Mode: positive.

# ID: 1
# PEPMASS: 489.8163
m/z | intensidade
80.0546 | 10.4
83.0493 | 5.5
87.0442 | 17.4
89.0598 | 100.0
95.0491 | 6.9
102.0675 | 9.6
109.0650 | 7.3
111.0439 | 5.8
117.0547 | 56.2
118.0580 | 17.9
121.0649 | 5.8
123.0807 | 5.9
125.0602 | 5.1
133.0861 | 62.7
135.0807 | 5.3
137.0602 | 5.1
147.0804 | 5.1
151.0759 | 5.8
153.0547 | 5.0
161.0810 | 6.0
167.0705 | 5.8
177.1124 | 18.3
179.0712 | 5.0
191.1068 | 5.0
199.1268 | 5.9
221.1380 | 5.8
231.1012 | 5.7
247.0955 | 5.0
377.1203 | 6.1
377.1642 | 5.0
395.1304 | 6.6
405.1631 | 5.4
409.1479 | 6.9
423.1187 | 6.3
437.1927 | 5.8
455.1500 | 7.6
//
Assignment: Fragments with one fitting formula: 167.0705 C9H11O3+, 161.0810 C7H13O4+, 151.0759 C9H11O2+, 137.0602 C8H9O2+, 135.0807 C9H11O+, 133.0861 C6H13O3+, 125.0602 C7H9O2+, 123.0807 C8H11O+, 121.0649 C8H9O+, 117.0547 C5H9O3+, 111.0439 C6H7O2+, 109.0650 C7H9O+, 95.0491 C6H7O+, 89.0598 C4H9O2+, 87.0442 C4H7O2+, 83.0493 C5H7O+. Retention time: 319 s.

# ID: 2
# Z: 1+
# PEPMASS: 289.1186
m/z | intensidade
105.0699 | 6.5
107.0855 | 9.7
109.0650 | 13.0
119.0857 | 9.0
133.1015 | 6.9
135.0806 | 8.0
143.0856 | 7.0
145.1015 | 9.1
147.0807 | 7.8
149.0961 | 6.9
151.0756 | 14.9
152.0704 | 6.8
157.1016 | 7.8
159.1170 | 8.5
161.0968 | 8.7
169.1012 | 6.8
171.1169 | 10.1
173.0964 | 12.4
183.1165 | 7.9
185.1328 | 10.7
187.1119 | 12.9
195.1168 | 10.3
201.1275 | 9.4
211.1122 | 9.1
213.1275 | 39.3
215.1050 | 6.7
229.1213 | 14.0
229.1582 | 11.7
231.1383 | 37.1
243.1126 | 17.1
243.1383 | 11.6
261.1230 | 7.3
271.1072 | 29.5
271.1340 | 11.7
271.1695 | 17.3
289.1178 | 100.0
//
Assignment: C15H17N2O4+; most likely C15H16N2O4 as [M+H]+. No structure assigned. Estimated probability 0.94. Retention time: 450 s.
Peaks:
105.0699 = C8H9+
107.0855 = C8H11+
109.0650 = C7H9O+
119.0857 = C9H11+
133.1015 = C10H13+
135.0806 = C9H11O+
143.0856 = C11H11+
145.1015 = C11H13+
147.0807 = C10H11O+
149.0961 = C10H13O+
151.0756 = C9H11O2+
152.0704 = C8H10NO2+
157.1016 = C12H13+
159.1170 = C12H15+
161.0968 = C11H13O+
169.1012 = C13H13+
171.1169 = C13H15+
173.0964 = C12H13O+
183.1165 = C14H15+
185.1328 = C14H17+
187.1119 = C13H15O+
201.1275 = C14H17O+ loss of CN2O3
243.1126 = C14H15N2O2+ loss of CH2O2
261.1230 = C14H17N2O3+ loss of CO
271.1072 = C15H15N2O3+ loss of H2O
289.1178 = precursor

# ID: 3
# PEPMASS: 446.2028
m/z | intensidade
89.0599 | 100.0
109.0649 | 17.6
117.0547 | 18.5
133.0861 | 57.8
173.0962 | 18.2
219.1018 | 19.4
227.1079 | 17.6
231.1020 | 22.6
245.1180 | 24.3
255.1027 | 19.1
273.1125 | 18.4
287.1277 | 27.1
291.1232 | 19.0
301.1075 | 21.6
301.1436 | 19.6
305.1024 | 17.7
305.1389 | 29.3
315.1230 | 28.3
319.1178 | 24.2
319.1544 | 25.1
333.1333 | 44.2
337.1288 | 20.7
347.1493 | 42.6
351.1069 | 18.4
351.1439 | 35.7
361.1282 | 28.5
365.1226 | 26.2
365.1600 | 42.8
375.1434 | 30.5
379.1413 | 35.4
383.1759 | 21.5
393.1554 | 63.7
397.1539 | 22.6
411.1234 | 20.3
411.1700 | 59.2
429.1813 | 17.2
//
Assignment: C20H32NO10+; most likely C20H28O10 as [M+NH4]+. No structure assigned. Estimated probability 0.88. Retention time: 309 s.
Peaks:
89.0599 = C4H9O2+
109.0649 = C7H9O+
117.0547 = C5H9O3+
133.0861 = C6H13O3+
173.0962 = C12H13O+
219.1018 = C13H15O3+
227.1079 = C15H15O2+
231.1020 = C14H15O3+
245.1180 = C15H17O3+
287.1277 = C17H19O4+
301.1075 = C17H17O5+
301.1436 = C18H21O4+
305.1389 = C17H21O5+
315.1230 = C18H19O5+
319.1178 = C17H19O6+
319.1544 = C18H23O5+
333.1333 = C18H21O6+
337.1288 = C17H21O7+
347.1493 = C19H23O6+ loss of CH9NO4
351.1069 = C17H19O8+ loss of C3H13NO2
351.1439 = C18H23O7+ loss of C2H9NO3
361.1282 = C19H21O7+ loss of CH11NO3
365.1226 = C18H21O8+ loss of C2H11NO2
365.1600 = C19H25O7+ loss of CH7NO3
375.1434 = C20H23O7+ loss of H9NO3
393.1554 = C20H25O8+ loss of 2 H2O + NH3

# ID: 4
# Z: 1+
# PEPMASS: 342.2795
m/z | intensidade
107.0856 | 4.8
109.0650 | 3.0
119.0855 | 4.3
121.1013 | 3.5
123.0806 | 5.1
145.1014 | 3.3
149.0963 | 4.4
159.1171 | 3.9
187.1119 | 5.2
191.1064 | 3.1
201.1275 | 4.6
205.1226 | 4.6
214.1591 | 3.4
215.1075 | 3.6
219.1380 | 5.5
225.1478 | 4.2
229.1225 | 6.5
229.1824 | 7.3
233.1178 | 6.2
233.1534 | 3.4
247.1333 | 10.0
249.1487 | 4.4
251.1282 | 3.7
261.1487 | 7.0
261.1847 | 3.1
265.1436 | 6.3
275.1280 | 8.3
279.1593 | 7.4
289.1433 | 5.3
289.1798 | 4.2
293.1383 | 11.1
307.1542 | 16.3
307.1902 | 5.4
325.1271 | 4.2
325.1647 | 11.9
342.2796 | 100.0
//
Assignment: Fragments with one fitting formula: 159.1171 C12H15+, 149.0963 C10H13O+, 145.1014 C11H13+, 123.0806 C8H11O+, 121.1013 C9H13+, 119.0855 C9H11+, 109.0650 C7H9O+, 107.0856 C8H11+. Retention time: 442 s.

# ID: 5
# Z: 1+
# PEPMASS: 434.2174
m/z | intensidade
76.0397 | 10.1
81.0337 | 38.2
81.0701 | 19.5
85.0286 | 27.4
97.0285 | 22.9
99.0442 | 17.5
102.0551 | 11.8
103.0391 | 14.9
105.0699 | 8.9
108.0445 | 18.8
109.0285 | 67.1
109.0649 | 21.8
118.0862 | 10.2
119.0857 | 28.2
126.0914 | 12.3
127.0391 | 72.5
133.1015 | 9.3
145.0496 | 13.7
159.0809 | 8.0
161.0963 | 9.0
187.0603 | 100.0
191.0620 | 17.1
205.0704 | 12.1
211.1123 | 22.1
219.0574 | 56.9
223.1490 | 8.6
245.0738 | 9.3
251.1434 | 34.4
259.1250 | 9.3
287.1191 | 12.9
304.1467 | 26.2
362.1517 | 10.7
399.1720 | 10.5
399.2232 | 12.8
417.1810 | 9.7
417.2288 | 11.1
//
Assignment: Best ion formula, uncertain: C23H32NO7+. Estimated probability 0.55. Retention time: 519 s.
Peaks:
81.0337 = C5H5O+
81.0701 = C6H9+
85.0286 = C4H5O2+
97.0285 = C5H5O2+
99.0442 = C5H7O2+
103.0391 = C4H7O3+
105.0699 = C8H9+
109.0285 = C6H5O2+
109.0649 = C7H9O+
119.0857 = C9H11+
127.0391 = C6H7O3+
133.1015 = C10H13+
145.0496 = C6H9O4+
159.0809 = C11H11O+
161.0963 = C11H13O+
187.0603 = C8H11O5+
205.0704 = C8H13O6+
211.1123 = C15H15O+
223.1490 = C17H19+
251.1434 = C18H19O+
304.1467 = C21H20O2+•
362.1517 = C23H22O4+•

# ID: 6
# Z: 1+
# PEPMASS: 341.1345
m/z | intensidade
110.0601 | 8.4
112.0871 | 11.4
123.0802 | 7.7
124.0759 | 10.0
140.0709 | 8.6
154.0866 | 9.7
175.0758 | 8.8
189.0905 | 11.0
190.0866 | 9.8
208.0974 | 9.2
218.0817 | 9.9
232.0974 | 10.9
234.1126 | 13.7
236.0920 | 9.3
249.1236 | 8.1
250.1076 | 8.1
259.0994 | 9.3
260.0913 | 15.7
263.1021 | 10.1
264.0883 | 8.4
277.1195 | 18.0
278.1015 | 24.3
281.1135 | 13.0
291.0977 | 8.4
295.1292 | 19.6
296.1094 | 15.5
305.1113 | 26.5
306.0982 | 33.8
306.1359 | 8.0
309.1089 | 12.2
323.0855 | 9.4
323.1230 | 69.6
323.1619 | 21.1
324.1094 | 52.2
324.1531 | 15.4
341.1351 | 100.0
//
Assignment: Composition C15H21N2O7+; not identified further. Estimated probability 0.99. Retention time: 131 s.
Peaks:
110.0601 = C6H8NO+
123.0802 = C8H11O+
124.0759 = C7H10NO+
140.0709 = C7H10NO2+
154.0866 = C8H12NO2+
175.0758 = C11H11O2+
189.0905 = C12H13O2+
190.0866 = C11H12NO2+
208.0974 = C11H14NO3+
218.0817 = C12H12NO3+
232.0974 = C13H14NO3+
234.1126 = C13H16NO3+
236.0920 = C12H14NO4+
249.1236 = C13H17N2O3+ loss of C2H4O4
250.1076 = C13H16NO4+ loss of C2H5NO3
260.0913 = C14H14NO4+ loss of CH7NO3
263.1021 = C13H15N2O4+ loss of C2H6O3
277.1195 = C14H17N2O4+ loss of CH2O2 + H2O
281.1135 = C13H17N2O5+ loss of C2H4O2
291.0977 = C14H15N2O5+ loss of CH6O2
295.1292 = C14H19N2O5+ loss of CH2O2
306.0982 = C15H16NO6+ loss of H2O + NH3
309.1089 = C14H17N2O6+ loss of CH4O
341.1351 = precursor

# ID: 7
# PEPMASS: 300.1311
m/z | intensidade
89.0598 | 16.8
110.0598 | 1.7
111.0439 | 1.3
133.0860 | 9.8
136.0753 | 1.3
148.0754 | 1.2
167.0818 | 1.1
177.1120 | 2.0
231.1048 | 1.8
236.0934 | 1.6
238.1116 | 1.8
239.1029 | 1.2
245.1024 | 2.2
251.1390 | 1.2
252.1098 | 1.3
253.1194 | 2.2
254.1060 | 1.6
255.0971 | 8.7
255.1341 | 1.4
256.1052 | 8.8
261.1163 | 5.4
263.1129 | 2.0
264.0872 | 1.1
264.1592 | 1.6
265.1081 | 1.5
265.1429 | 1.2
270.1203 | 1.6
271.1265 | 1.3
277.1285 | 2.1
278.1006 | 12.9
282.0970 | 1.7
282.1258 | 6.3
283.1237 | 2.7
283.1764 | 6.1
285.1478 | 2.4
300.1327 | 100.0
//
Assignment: Fragments with one fitting formula: 167.0818 C8H11N2O2+, 148.0754 C9H10NO+, 133.0860 C6H13O3+, 111.0439 C6H7O2+, 110.0598 C6H8NO+, 89.0598 C4H9O2+. Retention time: 68 s.

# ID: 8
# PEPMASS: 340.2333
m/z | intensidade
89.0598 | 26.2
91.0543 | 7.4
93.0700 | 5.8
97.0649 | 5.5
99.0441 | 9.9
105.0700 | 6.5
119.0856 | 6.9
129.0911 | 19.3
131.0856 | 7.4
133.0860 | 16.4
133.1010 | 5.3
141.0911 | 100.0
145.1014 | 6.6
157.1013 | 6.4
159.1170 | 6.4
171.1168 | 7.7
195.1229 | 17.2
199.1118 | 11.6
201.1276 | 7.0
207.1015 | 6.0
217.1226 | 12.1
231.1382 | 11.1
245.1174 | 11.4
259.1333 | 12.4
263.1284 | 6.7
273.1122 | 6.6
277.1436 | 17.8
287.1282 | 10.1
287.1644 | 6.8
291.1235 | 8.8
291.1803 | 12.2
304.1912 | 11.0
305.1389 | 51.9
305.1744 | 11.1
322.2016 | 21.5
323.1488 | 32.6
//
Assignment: C15H34NO7+; most likely C15H30O7 as [M+NH4]+. No structure assigned. Retention time: 366 s.

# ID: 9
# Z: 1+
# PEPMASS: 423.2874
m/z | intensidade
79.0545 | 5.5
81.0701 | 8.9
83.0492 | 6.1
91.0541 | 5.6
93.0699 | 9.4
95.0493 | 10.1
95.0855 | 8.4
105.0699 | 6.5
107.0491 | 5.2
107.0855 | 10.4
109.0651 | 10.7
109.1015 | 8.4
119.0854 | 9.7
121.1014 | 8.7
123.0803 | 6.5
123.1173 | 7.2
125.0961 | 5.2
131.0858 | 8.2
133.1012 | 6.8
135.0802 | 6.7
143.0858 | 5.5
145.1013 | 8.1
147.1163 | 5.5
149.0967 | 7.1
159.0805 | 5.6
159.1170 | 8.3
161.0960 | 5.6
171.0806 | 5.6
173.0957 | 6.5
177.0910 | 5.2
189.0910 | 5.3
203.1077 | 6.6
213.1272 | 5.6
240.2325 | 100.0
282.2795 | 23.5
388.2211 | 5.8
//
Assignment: Best ion formula, uncertain: C20H43N2O5S+. This ion alone may not settle the call. Estimated probability 0.58. Retention time: 499 s.
Peaks:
79.0545 = C6H7+
81.0701 = C6H9+
83.0492 = C5H7O+
91.0541 = C7H7+
93.0699 = C7H9+
95.0493 = C6H7O+
95.0855 = C7H11+
105.0699 = C8H9+
107.0491 = C7H7O+
107.0855 = C8H11+
109.0651 = C7H9O+
109.1015 = C8H13+
119.0854 = C9H11+
121.1014 = C9H13+
123.0803 = C8H11O+
123.1173 = C9H15+
125.0961 = C8H13O+
131.0858 = C10H11+
133.1012 = C10H13+
135.0802 = C9H11O+
143.0858 = C11H11+
145.1013 = C11H13+
147.1163 = C11H15+
149.0967 = C10H13O+
159.0805 = C11H11O+
159.1170 = C12H15+
161.0960 = C11H13O+
171.0806 = C12H11O+
173.0957 = C12H13O+
177.0910 = C11H13O2+
189.0910 = C12H13O2+
203.1077 = C13H15O2+
213.1272 = C15H17O+
240.2325 = C15H30NO+
282.2795 = C18H36NO+

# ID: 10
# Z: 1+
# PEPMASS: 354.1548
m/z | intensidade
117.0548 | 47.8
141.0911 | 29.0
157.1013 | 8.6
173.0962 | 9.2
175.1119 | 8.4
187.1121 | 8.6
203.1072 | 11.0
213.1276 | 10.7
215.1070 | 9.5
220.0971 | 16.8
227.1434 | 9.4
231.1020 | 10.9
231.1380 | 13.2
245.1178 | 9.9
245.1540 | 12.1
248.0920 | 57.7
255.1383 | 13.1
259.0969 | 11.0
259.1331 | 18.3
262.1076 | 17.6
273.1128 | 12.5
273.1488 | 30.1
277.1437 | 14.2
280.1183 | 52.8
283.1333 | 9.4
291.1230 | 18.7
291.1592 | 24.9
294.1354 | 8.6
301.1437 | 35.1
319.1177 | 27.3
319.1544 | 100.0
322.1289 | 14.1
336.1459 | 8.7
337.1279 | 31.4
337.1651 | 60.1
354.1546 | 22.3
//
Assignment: Composition C17H24NO7+; not identified further. Estimated probability 0.95. Retention time: 338 s.
Peaks:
117.0548 = C5H9O3+
141.0911 = C8H13O2+
157.1013 = C12H13+
173.0962 = C12H13O+
175.1119 = C12H15O+
187.1121 = C13H15O+
203.1072 = C13H15O2+
213.1276 = C15H17O+
215.1070 = C14H15O2+
220.0971 = C12H14NO3+
227.1434 = C16H19O+
231.1020 = C14H15O3+
231.1380 = C15H19O2+
245.1178 = C15H17O3+
245.1540 = C16H21O2+
248.0920 = C13H14NO4+
259.0969 = C15H15O4+ loss of C2H9NO3
259.1331 = C16H19O3+ loss of CH5NO4
262.1076 = C14H16NO4+ loss of C3H8O3
273.1128 = C16H17O4+ loss of CH7NO3
277.1437 = C16H21O4+ loss of CH3NO3
280.1183 = C14H18NO5+ loss of C3H6O2
291.1230 = C16H19O5+ loss of CH5NO2
319.1177 = C17H19O6+ loss of H2O + NH3
322.1289 = C16H20NO6+ loss of CH4O
337.1279 = C17H21O7+ loss of NH3
354.1546 = precursor

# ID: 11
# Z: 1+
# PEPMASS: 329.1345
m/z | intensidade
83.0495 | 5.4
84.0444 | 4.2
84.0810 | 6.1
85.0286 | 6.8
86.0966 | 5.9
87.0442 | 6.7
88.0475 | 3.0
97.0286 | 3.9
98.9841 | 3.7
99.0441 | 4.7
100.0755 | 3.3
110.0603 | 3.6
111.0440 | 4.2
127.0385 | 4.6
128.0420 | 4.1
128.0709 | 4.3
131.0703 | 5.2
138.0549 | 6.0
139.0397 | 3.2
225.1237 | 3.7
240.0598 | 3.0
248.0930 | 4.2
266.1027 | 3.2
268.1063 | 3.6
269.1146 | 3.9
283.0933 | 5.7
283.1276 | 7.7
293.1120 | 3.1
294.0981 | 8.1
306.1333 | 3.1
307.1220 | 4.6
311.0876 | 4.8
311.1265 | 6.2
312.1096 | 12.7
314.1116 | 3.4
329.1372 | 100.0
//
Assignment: Neutral losses: H2O + NH3 to 294.0981, C2H6O to 283.0933, C2H4O2 to 269.1146. Fragments with one fitting formula: 138.0549 C7H8NO2+, 131.0703 C6H11O3+, 128.0709 C6H10NO2+, 111.0440 C6H7O2+, 110.0603 C6H8NO+, 100.0755 C5H10NO+, 99.0441 C5H7O2+, 97.0286 C5H5O2+, 87.0442 C4H7O2+, 86.0966 C5H12N+, 85.0286 C4H5O2+, 84.0810 C5H10N+, 84.0444 C4H6NO+, 83.0495 C5H7O+. Retention time: 57 s.

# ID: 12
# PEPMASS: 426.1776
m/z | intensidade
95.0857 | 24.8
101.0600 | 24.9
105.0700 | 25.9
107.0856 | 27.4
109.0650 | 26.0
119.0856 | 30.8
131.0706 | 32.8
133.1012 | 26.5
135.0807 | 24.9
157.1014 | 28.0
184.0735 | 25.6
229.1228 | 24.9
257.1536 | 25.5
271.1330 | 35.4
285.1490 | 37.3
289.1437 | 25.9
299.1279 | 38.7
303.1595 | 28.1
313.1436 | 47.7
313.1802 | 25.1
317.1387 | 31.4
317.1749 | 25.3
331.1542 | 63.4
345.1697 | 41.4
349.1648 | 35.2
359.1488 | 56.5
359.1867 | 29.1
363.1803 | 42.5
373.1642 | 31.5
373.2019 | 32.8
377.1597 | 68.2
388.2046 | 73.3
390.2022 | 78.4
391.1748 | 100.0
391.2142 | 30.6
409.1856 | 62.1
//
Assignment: Neutral losses: HCl to 390.2022. Fragments with one fitting formula: 157.1014 C12H13+, 135.0807 C9H11O+, 133.1012 C10H13+, 131.0706 C6H11O3+, 119.0856 C9H11+, 109.0650 C7H9O+, 107.0856 C8H11+, 105.0700 C8H9+, 101.0600 C5H9O2+, 95.0857 C7H11+. Retention time: 463 s.

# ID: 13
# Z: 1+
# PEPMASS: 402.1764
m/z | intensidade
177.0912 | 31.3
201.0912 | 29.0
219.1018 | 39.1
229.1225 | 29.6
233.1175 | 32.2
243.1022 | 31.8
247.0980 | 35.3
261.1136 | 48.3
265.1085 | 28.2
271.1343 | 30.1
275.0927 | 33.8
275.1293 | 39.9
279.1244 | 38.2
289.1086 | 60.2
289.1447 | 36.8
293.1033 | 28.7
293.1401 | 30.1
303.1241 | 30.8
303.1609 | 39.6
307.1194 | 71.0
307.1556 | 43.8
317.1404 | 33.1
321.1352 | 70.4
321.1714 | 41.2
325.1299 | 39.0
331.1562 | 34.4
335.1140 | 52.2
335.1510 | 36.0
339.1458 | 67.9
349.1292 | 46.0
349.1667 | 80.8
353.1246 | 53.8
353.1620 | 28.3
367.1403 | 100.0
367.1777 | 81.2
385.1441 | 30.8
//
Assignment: C18H28NO9+; most likely C18H24O9 as [M+NH4]+. No structure assigned. Retention time: 338 s.

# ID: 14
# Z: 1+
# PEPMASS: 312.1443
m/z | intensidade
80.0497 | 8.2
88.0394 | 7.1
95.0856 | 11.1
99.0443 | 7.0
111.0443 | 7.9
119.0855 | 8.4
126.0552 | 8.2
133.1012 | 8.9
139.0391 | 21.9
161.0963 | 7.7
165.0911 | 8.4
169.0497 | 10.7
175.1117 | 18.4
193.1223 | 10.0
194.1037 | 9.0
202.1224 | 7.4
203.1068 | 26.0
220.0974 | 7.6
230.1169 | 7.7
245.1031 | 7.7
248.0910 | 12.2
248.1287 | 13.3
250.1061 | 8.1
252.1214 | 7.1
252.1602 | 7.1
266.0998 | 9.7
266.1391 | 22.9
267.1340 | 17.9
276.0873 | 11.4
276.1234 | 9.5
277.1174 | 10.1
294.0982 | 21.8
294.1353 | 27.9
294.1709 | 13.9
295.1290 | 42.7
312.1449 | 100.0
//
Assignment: C15H22NO6+; most likely C15H21NO6 as [M+H]+. No structure assigned. Estimated probability 0.91. Retention time: 135 s.
Peaks:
80.0497 = C5H6N+
88.0394 = C3H6NO2+
95.0856 = C7H11+
99.0443 = C5H7O2+
111.0443 = C6H7O2+
119.0855 = C9H11+
126.0552 = C6H8NO2+
133.1012 = C10H13+
139.0391 = C7H7O3+
161.0963 = C11H13O+
165.0911 = C10H13O2+
169.0497 = C8H9O4+
175.1117 = C12H15O+
193.1223 = C12H17O2+
202.1224 = C13H16NO+
203.1068 = C13H15O2+
220.0974 = C12H14NO3+ loss of C3H8O3
230.1169 = C14H16NO2+ loss of CH6O4
245.1031 = C11H17O6+ loss of C4H5N
248.0910 = C13H14NO4+ loss of C2H8O2
248.1287 = C14H18NO3+ loss of CH2O2 + H2O
266.1391 = C14H20NO4+ loss of CH2O2
276.1234 = C15H18NO4+ loss of 2 H2O
312.1449 = precursor

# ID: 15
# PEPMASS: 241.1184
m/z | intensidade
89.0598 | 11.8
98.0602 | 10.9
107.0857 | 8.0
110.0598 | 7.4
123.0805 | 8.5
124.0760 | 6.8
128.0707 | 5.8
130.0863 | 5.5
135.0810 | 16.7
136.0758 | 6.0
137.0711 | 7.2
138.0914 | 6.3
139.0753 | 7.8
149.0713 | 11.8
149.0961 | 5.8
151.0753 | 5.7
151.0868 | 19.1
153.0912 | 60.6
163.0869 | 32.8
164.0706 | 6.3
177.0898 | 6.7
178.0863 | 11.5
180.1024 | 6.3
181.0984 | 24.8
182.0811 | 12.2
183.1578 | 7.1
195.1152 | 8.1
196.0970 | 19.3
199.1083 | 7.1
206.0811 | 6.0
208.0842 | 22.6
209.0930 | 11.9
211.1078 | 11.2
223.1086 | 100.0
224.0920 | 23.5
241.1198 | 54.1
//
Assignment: C11H17N2O4+; most likely C11H16N2O4 as [M+H]+. No structure assigned. Estimated probability 0.85. Retention time: 132 s.
Peaks:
89.0598 = C4H9O2+
98.0602 = C5H8NO+
107.0857 = C8H11+
110.0598 = C6H8NO+
123.0805 = C8H11O+
124.0760 = C7H10NO+
128.0707 = C6H10NO2+
130.0863 = C6H12NO2+
135.0810 = C9H11O+
136.0758 = C8H10NO+
137.0711 = C7H9N2O+
138.0914 = C8H12NO+
139.0753 = C8H11O2+
149.0713 = C8H9N2O+ loss of C3H8O3
149.0961 = C10H13O+ loss of CH4N2O3
151.0753 = C9H11O2+ loss of C2H6N2O2
151.0868 = C8H11N2O+ loss of C3H6O3
153.0912 = C9H13O2+ loss of C2H4N2O2
163.0869 = C9H11N2O+ loss of C2H6O3
164.0706 = C9H10NO2+ loss of C2H7NO2
178.0863 = C10H12NO2+ loss of CH5NO2
180.1024 = C10H14NO2+ loss of CH3NO2
182.0811 = C9H12NO3+ loss of C2H5NO
196.0970 = C10H14NO3+ loss of CH3NO
199.1083 = C9H15N2O3+ loss of C2H2O
206.0811 = C11H12NO3+ loss of H2O + NH3
208.0842 = C10H12N2O3+•
209.0930 = C10H13N2O3+ loss of CH4O
211.1078 = C10H15N2O3+ loss of CH2O
223.1086 = C11H15N2O3+ loss of H2O
224.0920 = C11H14NO4+ loss of NH3
241.1198 = precursor

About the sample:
Source given for the study: Ocean Environmental Samples
MS platform: Q Exactive
Run details: method: Q Exactive
Project: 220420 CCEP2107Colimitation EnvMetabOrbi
Tags: Ocean
